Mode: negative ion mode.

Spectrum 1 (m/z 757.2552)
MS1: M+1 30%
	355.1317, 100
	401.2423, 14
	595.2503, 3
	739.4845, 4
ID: Ion formula probably C34H45O19-. This scan alone may not settle the call. Retention 2286 s. Energy setting: 35.

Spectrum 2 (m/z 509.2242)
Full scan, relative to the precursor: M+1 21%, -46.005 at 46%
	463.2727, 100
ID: Ion formula probably C22H37O13-. Another ion of the same compound would help confirm this. Much of the strong signal is not assigned to this ion. Retention 2296 s. Energy setting: 35.

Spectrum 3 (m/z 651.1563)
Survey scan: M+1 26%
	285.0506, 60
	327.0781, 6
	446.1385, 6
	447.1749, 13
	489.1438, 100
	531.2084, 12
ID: Ion formula probably C29H31O17-. This scan alone may not settle the call. Retention 2298 s. Energy setting: 35.

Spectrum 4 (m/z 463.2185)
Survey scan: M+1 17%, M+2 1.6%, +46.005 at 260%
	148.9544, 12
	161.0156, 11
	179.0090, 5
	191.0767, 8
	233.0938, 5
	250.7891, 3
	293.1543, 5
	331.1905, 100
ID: Ion formula probably C21H35O11-. This scan alone may not settle the call. Estimated probability 0.74. Retention 2300 s. Energy setting: 35.
Annotated peaks: m/z 331.1905 C20H27O4- loss of CH8O7

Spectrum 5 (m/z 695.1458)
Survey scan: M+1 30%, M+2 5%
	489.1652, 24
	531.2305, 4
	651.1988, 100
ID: Ion formula probably C30H31O19-. This scan alone may not settle the call. Much of the strong signal is not assigned to this ion. Retention 2292 s. Energy setting: 35.

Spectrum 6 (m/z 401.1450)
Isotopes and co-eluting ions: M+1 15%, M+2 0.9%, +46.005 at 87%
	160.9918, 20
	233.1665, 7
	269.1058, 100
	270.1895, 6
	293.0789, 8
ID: Ion formula C18H25O10-; adduct and structure open. This scan alone may not settle the call. Much of the strong signal is not assigned to this ion. Retention 2281 s. Energy setting: 35.

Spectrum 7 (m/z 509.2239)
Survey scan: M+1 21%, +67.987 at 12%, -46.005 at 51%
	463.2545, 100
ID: Ion formula probably C22H37O13-. Another ion of the same compound would help confirm this. Much of the strong signal is not assigned to this ion. Retention 2295 s. Energy setting: 35.

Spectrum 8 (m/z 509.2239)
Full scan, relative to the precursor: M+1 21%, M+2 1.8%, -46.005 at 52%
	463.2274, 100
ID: Ion formula probably C22H37O13-. Another ion of the same compound would help confirm this. Much of the strong signal is not assigned to this ion. Retention 2298 s. Energy setting: 35.

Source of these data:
Listed for the study as a whole: Petroselinum crispum, blank sample
Acquired on: LTQ-FT (Thermo Fisher Scientific)
Sample metadata: treatment: greenhouse grown; cultivar: Paramount; tissue: shoot; organism: Petroselinum crispum
Title: LC-MS analysis of parsley
Accession: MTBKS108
